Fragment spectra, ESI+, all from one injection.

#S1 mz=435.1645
strong (>30%): 435.1634 [precursor]
medium (5-30%): 83.0493 [C5H7O+] 109.0649 [C7H9O+] 119.0855 [C9H11+] 123.0805 [C8H11O+] 135.0805 [C9H11O+] 145.1013 [C11H13+] 161.0968 [C11H13O+] 173.0963 [C12H13O+] 241.1228 [C16H17O2+] 253.1232 [C17H17O2+] 283.1332 [C18H19O3+] 311.1277 [C19H19O4+] 311.1638 [C20H23O3+] 325.1803 329.1385 [C19H21O5+] 339.1598 [C21H23O4+ (CH4O5 lost)] 343.1543 [C20H23O5+ (C2H4O4 lost)] 353.1758 357.1315 371.1455 371.1915 389.1552 389.1970 399.1847 403.1393 [C21H23O8+ (CH4O lost)] 417.1434 417.2009
What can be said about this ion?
Best ion formula, uncertain: C22H27O9+. Another ion of the same compound would help confirm this. Estimated probability 0.77. Retention 6.1 min.

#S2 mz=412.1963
strong (>30%): 317.1385 [C18H21O5+ (C2H9NO3 lost)] 331.1538 [C19H23O5+ (CH7NO3 lost)] 349.1652 [C19H25O6+ (CH5NO2 lost)] 359.1488 [C20H23O6+ (2 H2O + NH3 lost)] 363.1453 [C19H23O7+ (CH7NO lost)] 377.1585 395.1705 [C20H27O8+ (NH3 lost)]
medium (5-30%): 117.0910 [C6H13O2+] 135.0808 [C9H11O+] 229.1223 [C15H17O2+] 243.1375 [C16H19O2+] 253.1226 [C17H17O2+] 257.1173 271.1331 [C17H19O3+] 285.1121 [C17H17O4+] 285.1481 [C18H21O3+] 289.1429 [C17H21O4+] 299.1273 [C18H19O4+] 303.1230 [C17H19O5+] 303.1589 [C18H23O4+] 313.1429 [C19H21O4+ (CH9NO4 lost)] 327.1232 [C19H19O5+ (CH11NO3 lost)] 335.1494 [C18H23O6+ (C2H7NO2 lost)] 341.1400 [C20H21O5+ (H9NO3 lost)] 341.1761 345.1339 [C19H21O6+ (CH9NO2 lost)] 359.1868 377.1974
Which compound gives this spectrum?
Likely formula C20H26O8 ([M+NH4]+, ion C20H30NO8+). Estimated probability 0.95. Retention 6.3 min.

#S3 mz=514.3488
strong (>30%): 114.0915 [C6H12NO+] 242.1752 [C13H24NO3+ (*CCCCCC(=O)NCCCCCC(=O)OC)] 355.2595 [C19H35N2O4+ (*CCCCCC(=O)NCCCCCC(=O)NCCCCCC(=O)OC)] 514.3510 [precursor]
medium (5-30%): 96.0808 [C6H10N+] 129.0910 [C7H13O2+ (*CCCCCC(=O)OC)] 146.1175 [C7H16NO2+ (*NCCCCCC(=O)OC)] 209.1654 [C12H21N2O+] 228.1593 [C12H22NO3+] 241.1916 [C13H25N2O2+] 259.2016 [C13H27N2O3+ (*NCCCCCC(=O)NCCCCCC(=O)OC)] 341.2434 [C18H33N2O4+] 354.2771 372.2867 [C19H38N3O4+ (*NCCCCCC(=O)NCCCCCC(=O)NCCCCCC(=O)OC)] 482.3222 [C25H44N3O6+ (CH4O lost)]
weak (<5%): 95.0493 111.0439 [C6H7O2+] 115.0752 [C6H11O2+ (*CCCCC(=O)OC)] 117.0546 123.0807 182.1542 [C11H20NO+] 183.0655 223.1455 369.2412 479.1901
What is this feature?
Likely COC(=O)CCCCCNC(=O)CCCCCNC(=O)CCCCCNC(=O)CCCCC(=O)OC (C26H47N3O7, [M+H]+). Class: Fatty Acyls. Estimated probability 0.73. Retention 6.6 min.
Ranked candidates for C26H47N3O7 [M+H]+: COC(=O)CCCCCNC(=O)CCCCCNC(=O)CCCCCNC(=O)CCCCC(=O)OC 73% | not listed 27%

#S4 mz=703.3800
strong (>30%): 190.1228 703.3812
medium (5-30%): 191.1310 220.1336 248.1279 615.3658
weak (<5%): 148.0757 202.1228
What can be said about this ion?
Formula candidates: C37H55N2O11+ 0.25. Retention 6.6 min.

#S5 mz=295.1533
strong (>30%): 91.0543 [C7H7+] 117.0700 [C9H9+] 148.1121 217.1225 [C14H17O2+ (C2H6O3 lost)] 263.1641 277.1430 [C16H21O4+ (H2O lost)] 295.1511 [precursor]
medium (5-30%): 119.0854 [C9H11+] 133.1012 [C10H13+] 145.1014 [C11H13+] 147.0807 [C10H11O+] 161.0961 [C11H13O+] 165.0914 [C10H13O2+] 175.0755 [C11H11O2+] 175.1118 [C12H15O+] 189.0912 [C12H13O2+] 189.1275 [C13H17O+] 202.1466 203.1067 [C13H15O2+ (C3H8O3 lost)] 203.1546 221.1531 [C14H21O2+ (C2H2O3 lost)] 231.1382 [C15H19O2+ (CH2O2 + H2O lost)] 235.0959 [C13H15O4+ (C3H8O lost)] 235.1322 245.1176 [C15H17O3+ (CH6O2 lost)] 249.1483 [C15H21O3+ (CH2O2 lost)] 259.1325 [C16H19O3+ (2 H2O lost)] 263.1280 [C15H19O4+ (CH4O lost)]
Annotation?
Likely formula C16H22O5 ([M+H]+, ion C16H23O5+). Estimated probability 0.87. Retention 6.7 min.

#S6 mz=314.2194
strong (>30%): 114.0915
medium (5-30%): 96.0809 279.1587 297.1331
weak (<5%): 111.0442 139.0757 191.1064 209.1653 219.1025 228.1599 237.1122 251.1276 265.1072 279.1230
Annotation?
Small ions: 114.0915 C6H12NO+, 96.0809 C6H10N+. Retention 6.7 min.

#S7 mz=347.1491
strong (>30%): 201.1275 [C14H17O+] 283.1692 301.1796 311.1636 329.1752 347.1479 [precursor]
medium (5-30%): 107.0854 [C8H11+] 149.0964 [C10H13O+] 161.0963 [C11H13O+] 173.0964 [C12H13O+] 173.1326 [C13H17+] 183.1171 [C14H15+] 185.1322 [C14H17+] 187.1118 [C13H15O+] 197.1325 [C15H17+] 199.1119 [C14H15O+] 213.1275 [C15H17O+] 227.1069 [C15H15O2+] 229.1223 [C15H17O2+] 241.1223 [C16H17O2+] 241.1585 [C17H21O+] 255.1381 [C17H19O2+ (C2H4O4 lost)] 269.1537 [C18H21O2+ (CH2O4 lost)] 283.1331 [C18H19O3+ (CH2O2 + H2O lost)] 287.1286 [C17H19O4+ (C2H4O2 lost)] 287.1640 301.1435 [C18H21O4+ (CH2O2 lost)] 329.1390 [C19H21O5+ (H2O lost)]
Best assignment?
Likely formula C19H22O6 ([M+H]+, ion C19H23O6+). Estimated probability 0.91. Retention 6.8 min.

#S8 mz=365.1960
strong (>30%): 119.0856 [C9H11+] 157.1010 [C12H13+] 171.1168 [C13H15+] 187.1118 [C13H15O+] 199.1117 [C14H15O+] 213.1278 [C15H17O+] 217.1225 [C14H17O2+] 227.1069 227.1432 [C16H19O+] 241.1221 245.1168 [C15H17O3+] 255.1376 [C17H19O2+] 259.1329 [C16H19O3+] 269.1178 [C17H17O3+ (C3H12O3 lost)] 269.1519 273.1485 [C17H21O3+ (C3H8O3 lost)] 283.1686 [C19H23O2+ (CH6O4 lost)] 287.1274 [C17H19O4+ (C3H10O2 lost)] 287.1639 [C18H23O3+ (C2H6O3 lost)] 301.1428 301.1789 305.1382 [C17H21O5+ (C3H8O lost)] 319.1542 [C18H23O5+ (C2H6O lost)] 329.1375 329.1746 [C20H25O4+ (2 H2O lost)] 347.1487 347.1863 [C20H27O5+ (H2O lost)] 365.1962 [precursor]
What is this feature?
Likely formula C20H28O6 ([M+H]+, ion C20H29O6+). Estimated probability 0.83. Retention 6.9 min.
Ranked candidates for C20H28O6 [M+H]+: Plicatilisin F, CC(C)C1C(O)C(=O)C2C(=O)C3=C(C(=O)O)C(O)CCC3(C)CCC21C 6% | Cinncassiol C2, CC(C)C1=CC(=O)C2(C)CC3(O)OC4(C(=O)C13C)C(O)C(C)CCC24O 4% | not listed 90%

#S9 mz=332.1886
strong (>30%): 169.1047 [C10H17S+] 202.1260 [C10H20NOS+] 248.1315 [C11H22NO3S+ (C5H8O lost)]
medium (5-30%): 127.0578 [C7H11S+] 167.0890 [C10H15S+] 184.1155 [C10H18NS+] 186.1313 [C10H20NS+] 198.1491 [C11H20NO2+] 205.0866 237.1115 265.1075 269.1382 270.1881 [C15H28NOS+ (CH2O3 lost)] 283.1176 296.1678 [C16H26NO2S+ (2 H2O lost)] 332.1886 [precursor]
weak (<5%): 93.0701 [C7H9+] 102.0915 [C5H12NO+] 107.0855 [C8H11+] 133.1011 135.1169 177.0914 [C11H13O2+] 223.0968 230.1208 255.1221 297.1332 314.1476 314.1796 [C16H28NO3S+ (H2O lost)]
Annotation?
Likely formula C16H29NO4S ([M+H]+, ion C16H30NO4S+). Estimated probability 0.89. Retention 6.9 min.

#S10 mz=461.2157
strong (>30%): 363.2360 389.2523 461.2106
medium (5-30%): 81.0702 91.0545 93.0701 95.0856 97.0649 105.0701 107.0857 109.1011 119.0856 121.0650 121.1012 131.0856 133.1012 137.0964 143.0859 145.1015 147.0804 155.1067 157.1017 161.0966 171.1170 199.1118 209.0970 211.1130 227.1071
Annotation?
Small ions: 171.1170 C13H15+, 157.1017 C12H13+, 155.1067 C9H15O2+, 145.1015 C11H13+, 143.0859 C11H11+, 137.0964 C9H13O+, 133.1012 C10H13+, 131.0856 C10H11+, 121.1012 C9H13+, 121.0650 C8H9O+, 119.0856 C9H11+, 109.1011 C8H13+, 107.0857 C8H11+, 105.0701 C8H9+, 97.0649 C6H9O+, 95.0856 C7H11+, 93.0701 C7H9+, 91.0545 C7H7+, 81.0702 C6H9+. Often a marker: 91.0545 (benzyl or tropylium); isomers are possible. Retention 7.1 min.

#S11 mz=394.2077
strong (>30%): 111.0443 [C6H7O2+] 143.0706 [C7H11O3+] 217.1075 [C10H17O5+] 359.1721
medium (5-30%): 83.0494 [C5H7O+] 97.0649 [C6H9O+] 101.0599 [C5H9O2+] 115.0756 [C6H11O2+] 129.0548 [C6H9O3+] 161.0813 [C7H13O4+] 185.0812 [C9H13O4+] 313.1813 331.1543 331.1911 341.1759 377.1557 377.2014
weak (<5%): 95.0856 107.0859 [C8H11+] 109.0286 109.1014 123.0808 231.0867 271.1688 299.1279 317.1388 345.1339 376.1830
Best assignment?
Likely formula C17H28O9 ([M+NH4]+, ion C17H32NO9+). Estimated probability 0.99. Retention 7.4 min.

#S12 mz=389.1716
strong (>30%): 255.1134 [C15H15N2O2+] 283.1075 [C16H15N2O3+] 287.1389 [C16H19N2O3+] 329.1470 361.1757 [C19H25N2O5+ (CO lost)]
medium (5-30%): 81.0702 [C6H9+] 93.0700 [C7H9+] 95.0857 [C7H11+] 105.0701 [C8H9+] 107.0858 [C8H11+] 119.0860 [C9H11+] 133.1012 [C10H13+] 159.1171 [C12H15+] 161.0965 [C11H13O+] 171.1171 [C13H15+] 173.0965 [C12H13O+] 183.1172 [C14H15+] 227.1173 [C14H15N2O+] 283.1673 297.1488 [C19H21O3+ (CH4N2O3 lost)] 311.1640 315.1323 325.1801 343.1905 353.1750 357.1343 371.1441 371.1869
What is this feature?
Likely formula C20H24N2O6 ([M+H]+, ion C20H25N2O6+). Estimated probability 0.85. Retention 7.8 min.

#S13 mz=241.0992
strong (>30%): 135.1170 [C10H15+] 163.1121 [C11H15O+ (C2H3ClO lost)] 223.1698 241.1000 [precursor]
medium (5-30%): 93.0701 [C7H9+] 107.0858 [C8H11+] 109.0649 [C7H9O+] 119.0857 [C9H11+] 121.0652 [C8H9O+] 121.1014 [C9H13+] 123.0807 [C8H11O+] 135.0806 [C9H11O+] 145.1014 [C11H13+ (C2H5ClO2 lost)] 149.0964 [C10H13O+ (C3H5ClO lost)] 159.1171 [C12H15+ (CH3ClO2 lost)] 161.1327 [C12H17+ (CHClO2 lost)] 177.1279 [C12H17O+ (CHClO lost)] 181.0867 181.1223 [C11H17O2+ (C2HCl lost)] 183.0572 [C10H12ClO+ (C3H6O lost)] 187.1120 [C13H15O+ (H3ClO lost)] 191.1070 [C12H15O2+ (CH3Cl lost)] 199.0894 [C11H16ClO+ (C2H2O lost)] 205.1228 [C13H17O2+ (HCl lost)] 209.1176 223.0896 [C13H16ClO+ (H2O lost)] 223.1371 227.1283
Best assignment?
Composition C13H18ClO2+; not identified further. Estimated probability 0.99. Retention 8.2 min.

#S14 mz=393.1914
strong (>30%): 107.0857 [C8H11+] 121.1012 [C9H13+] 161.0962 [C11H13O+] 255.1379 [C17H19O2+] 297.1481 [C19H21O3+ (C2H8O4 lost)] 315.1591 [C19H23O4+ (C2H6O3 lost)] 357.1688 375.1785 393.1891 [precursor]
medium (5-30%): 95.0493 [C6H7O+] 95.0857 [C7H11+] 109.0650 [C7H9O+] 109.1013 [C8H13+] 119.0855 [C9H11+] 123.0806 [C8H11O+] 131.0855 [C10H11+] 133.1016 [C10H13+] 157.1017 [C12H13+] 159.0808 [C11H11O+] 159.1169 [C12H15+] 191.1072 [C12H15O2+] 199.1122 [C14H15O+] 213.1279 [C15H17O+] 217.1234 [C14H17O2+] 301.1430 [C18H21O4+ (C3H8O3 lost)] 333.1695 [C19H25O5+ (C2H4O2 lost)] 347.1852 [C20H27O5+ (CH2O2 lost)] 361.1653 [C20H25O6+ (CH4O lost)]
Identity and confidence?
Likely formula C21H28O7 ([M+H]+, ion C21H29O7+). Estimated probability 0.83. Retention 8.5 min.

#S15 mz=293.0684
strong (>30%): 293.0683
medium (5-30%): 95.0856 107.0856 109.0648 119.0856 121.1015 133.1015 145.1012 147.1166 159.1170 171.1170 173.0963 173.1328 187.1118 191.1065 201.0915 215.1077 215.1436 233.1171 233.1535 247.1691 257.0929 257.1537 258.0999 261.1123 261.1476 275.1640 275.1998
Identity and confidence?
Losses from the precursor: HCl to 257.0929. Small ions: 145.1012 C11H13+, 133.1015 C10H13+, 121.1015 C9H13+, 119.0856 C9H11+, 109.0648 C7H9O+, 107.0856 C8H11+, 95.0856 C7H11+. Retention 8.5 min.

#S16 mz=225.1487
strong (>30%): 225.1488 [precursor]
medium (5-30%): 100.1122 125.0962 [C8H13O+] 143.1180 147.1169 [C11H15+ (C2H6O3 lost)] 165.0912 [C10H13O2+ (C3H8O lost)] 165.1277 [C11H17O+ (C2H4O2 lost)] 167.1069 [C10H15O2+ (C3H6O lost)] 193.1224 [C12H17O2+ (CH4O lost)] 207.1381 [C13H19O2+ (H2O lost)]
weak (<5%): 81.0702 [C6H9+] 83.0857 [C6H11+] 95.0856 [C7H11+] 99.0441 [C5H7O2+] 105.0700 [C8H9+] 107.0856 [C8H11+] 109.0650 [C7H9O+] 109.1015 [C8H13+] 119.0856 [C9H11+] 121.1011 [C9H13+] 123.0804 [C8H11O+] 123.1165 [C9H15+] 133.1012 [C10H13+ (C3H8O3 lost)] 149.0959 [C10H13O+ (C3H8O2 lost)] 151.0754 [C9H11O2+ (C4H10O lost)] 161.1330 [C12H17+ (CH2O2 + H2O lost)] 175.1122 [C12H15O+ (CH6O2 lost)] 193.0856
What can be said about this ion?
Likely formula C13H20O3 ([M+H]+, ion C13H21O3+). Estimated probability 0.76. Retention 8.5 min.

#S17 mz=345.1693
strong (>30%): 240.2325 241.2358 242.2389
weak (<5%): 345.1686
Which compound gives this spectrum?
Composition C20H25O5+; not identified further. A better scan would help confirm this. Some main peaks are unassigned, so the spectrum may be mixed. Retention 8.6 min.

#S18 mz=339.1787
strong (>30%): 339.1805 [precursor]
medium (5-30%): 81.0703 [C6H9+] 95.0855 [C7H11+] 105.0703 [C8H9+] 107.0856 [C8H11+] 109.0649 [C7H9O+] 109.1014 [C8H13+] 119.0859 [C9H11+] 121.1014 [C9H13+] 123.0804 [C8H11O+] 131.0860 [C10H11+] 133.1015 [C10H13+] 135.0805 [C9H11O+] 145.1014 [C11H13+] 159.1177 [C12H15+] 173.0962 [C12H13O+] 173.1334 [C13H17+] 175.1119 [C12H15O+] 187.1116 [C13H15O+] 201.1277 [C14H17O+] 229.1222 [C15H17O2+] 243.1389 [C16H19O2+ (C2H8O4 lost)] 261.1490 [C16H21O3+ (C2H6O3 lost)] 275.1659 289.1451 303.1602 [C18H23O4+ (2 H2O lost)] 303.1966 321.1719
What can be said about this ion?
Likely formula C18H26O6 ([M+H]+, ion C18H27O6+). Estimated probability 0.94. Retention 8.6 min.

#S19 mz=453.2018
strong (>30%): 150.0916 [C9H12NO+]
medium (5-30%): 95.0858 [C7H11+] 109.0648 [C7H9O+] 230.0808 [C13H12NO3+] 242.0816 [C14H12NO3+] 284.0916 [C16H14NO4+] 316.1181 [C17H18NO5+] 379.1648 [C22H23N2O4+ (C3H6O2 lost)] 411.1904 421.1751 [C24H25N2O5+ (CH4O lost)]
weak (<5%): 93.0698 [C7H9+] 95.0493 [C6H7O+] 105.0700 [C8H9+] 107.0857 119.0856 [C9H11+] 122.0963 123.0804 131.0858 133.1012 [C10H13+] 135.0803 [C9H11O+] 147.1171 149.0963 159.1171 173.0963 [C12H13O+] 175.1117 [C12H15O+] 187.1120 203.1070 351.1716 [C21H23N2O3+]
What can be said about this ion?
Best ion formula, uncertain: C25H29N2O6+. Estimated probability 0.88. Retention 8.6 min.

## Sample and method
Source given for the study: environmental samples
Instrument: Q-Exactive
Preparation in this study: Dissolved organic matter extracts analysed by untargeted LC-MS/MS on a Q-Exactive instrument.
Material: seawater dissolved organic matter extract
Method: Q-Exactive LC-MS/MS
Project: DOM Scripps Pier - 02162016
Keywords: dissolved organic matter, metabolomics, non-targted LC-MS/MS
